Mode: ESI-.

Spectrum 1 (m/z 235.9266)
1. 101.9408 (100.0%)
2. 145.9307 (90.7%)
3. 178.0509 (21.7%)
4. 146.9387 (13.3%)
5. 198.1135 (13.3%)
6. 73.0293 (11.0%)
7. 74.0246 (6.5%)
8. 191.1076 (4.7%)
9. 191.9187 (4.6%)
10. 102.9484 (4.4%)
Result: Reads as inorganic or metal-containing ion. (p = 0.80). CE 20.

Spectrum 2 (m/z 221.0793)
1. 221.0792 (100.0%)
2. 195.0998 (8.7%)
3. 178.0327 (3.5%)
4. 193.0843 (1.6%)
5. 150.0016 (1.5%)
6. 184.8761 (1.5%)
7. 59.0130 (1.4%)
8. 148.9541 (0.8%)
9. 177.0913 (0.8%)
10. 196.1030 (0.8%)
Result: Mass differences fit CO to 193.0843. By mass alone: 59.0130 C2H3O2-. Formula: undetermined. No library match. CE 20.

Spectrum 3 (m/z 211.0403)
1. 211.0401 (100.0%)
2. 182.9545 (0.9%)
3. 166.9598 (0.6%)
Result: Composition C13H7O3-; not identified further. A better scan would help confirm this. CE 20.

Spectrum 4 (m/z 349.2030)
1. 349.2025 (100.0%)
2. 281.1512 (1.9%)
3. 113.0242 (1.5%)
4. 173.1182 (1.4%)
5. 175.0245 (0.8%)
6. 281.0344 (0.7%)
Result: Composition C20H29O5-; not identified further. CE 15.

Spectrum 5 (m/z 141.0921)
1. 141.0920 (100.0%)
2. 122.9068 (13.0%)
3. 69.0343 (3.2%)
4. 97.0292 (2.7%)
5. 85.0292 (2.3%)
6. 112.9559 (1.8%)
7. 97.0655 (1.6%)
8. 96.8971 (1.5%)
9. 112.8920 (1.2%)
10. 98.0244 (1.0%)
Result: Likely formula C8H14O2 ([M-H]-, ion C8H13O2-). CE 20.

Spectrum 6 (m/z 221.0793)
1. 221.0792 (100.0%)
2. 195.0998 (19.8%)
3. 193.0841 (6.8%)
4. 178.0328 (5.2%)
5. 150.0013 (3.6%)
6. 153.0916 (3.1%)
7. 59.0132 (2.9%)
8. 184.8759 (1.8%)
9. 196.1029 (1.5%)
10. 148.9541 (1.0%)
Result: Mass differences fit CO to 193.0841. By mass alone: 59.0132 C2H3O2-. Formula: undetermined. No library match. CE 25.

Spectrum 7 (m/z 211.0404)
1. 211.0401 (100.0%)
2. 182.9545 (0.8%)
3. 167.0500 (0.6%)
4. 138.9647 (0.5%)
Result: Likely formula C13H8O3 ([M-H]-, ion C13H7O3-). CE 25.

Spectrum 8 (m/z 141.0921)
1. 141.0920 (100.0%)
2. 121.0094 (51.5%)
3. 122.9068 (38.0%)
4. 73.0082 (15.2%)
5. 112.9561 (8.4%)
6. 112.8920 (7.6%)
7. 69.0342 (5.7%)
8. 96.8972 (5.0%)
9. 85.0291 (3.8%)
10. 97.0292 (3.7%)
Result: Likely formula C8H14O2 ([M-H]-, ion C8H13O2-). CE 25.

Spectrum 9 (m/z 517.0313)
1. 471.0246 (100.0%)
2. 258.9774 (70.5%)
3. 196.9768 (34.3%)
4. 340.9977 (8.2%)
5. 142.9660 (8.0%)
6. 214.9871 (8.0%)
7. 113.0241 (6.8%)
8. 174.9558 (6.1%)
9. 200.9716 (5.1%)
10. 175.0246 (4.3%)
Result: Mass differences fit CH2O2 to 471.0246. By mass alone: 113.0241 C5H5O3-. Formula: undetermined. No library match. CE 20.

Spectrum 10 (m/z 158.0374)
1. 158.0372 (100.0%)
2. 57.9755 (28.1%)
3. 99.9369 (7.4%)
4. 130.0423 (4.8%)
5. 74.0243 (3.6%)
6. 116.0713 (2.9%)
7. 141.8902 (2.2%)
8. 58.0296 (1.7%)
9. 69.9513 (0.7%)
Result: Mass differences fit CO to 130.0423. By mass alone: 58.0296 C2H4NO-. Formula: undetermined. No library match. CE 40.

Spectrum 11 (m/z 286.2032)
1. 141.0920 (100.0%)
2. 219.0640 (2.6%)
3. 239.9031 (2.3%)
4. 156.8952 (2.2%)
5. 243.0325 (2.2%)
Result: Ranked ion formulas (unconfirmed): C15H28NO4- (50% of fragment height). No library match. CE 15.

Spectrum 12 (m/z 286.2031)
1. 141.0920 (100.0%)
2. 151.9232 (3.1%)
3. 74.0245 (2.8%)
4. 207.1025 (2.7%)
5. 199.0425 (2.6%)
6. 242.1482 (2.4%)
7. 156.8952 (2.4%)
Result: Ranked ion formulas (unconfirmed): C15H28NO4- (48% of fragment height). The first would be C15H29NO4 as [M-H]-. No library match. CE 30.

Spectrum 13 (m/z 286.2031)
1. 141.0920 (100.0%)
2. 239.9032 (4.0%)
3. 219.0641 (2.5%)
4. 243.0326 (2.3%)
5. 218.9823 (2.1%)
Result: Ranked ion formulas (unconfirmed): C15H28NO4- (53% of fragment height). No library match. CE 10.

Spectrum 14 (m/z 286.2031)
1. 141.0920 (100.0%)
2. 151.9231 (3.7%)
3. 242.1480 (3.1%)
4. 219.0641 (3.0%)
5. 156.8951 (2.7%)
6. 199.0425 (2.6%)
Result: Ranked ion formulas (unconfirmed): C15H28NO4- (46% of fragment height). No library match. CE 25.

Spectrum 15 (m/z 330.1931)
1. 141.0920 (100.0%) C8H13O2-
2. 147.9211 (2.7%)
3. 74.0246 (2.4%)
4. 301.0698 (2.1%)
Result: Tentative composition C16H28NO6-. A better scan would help confirm this. (p = 0.72). CE 30.

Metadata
Study organism: Homo sapiens
Study: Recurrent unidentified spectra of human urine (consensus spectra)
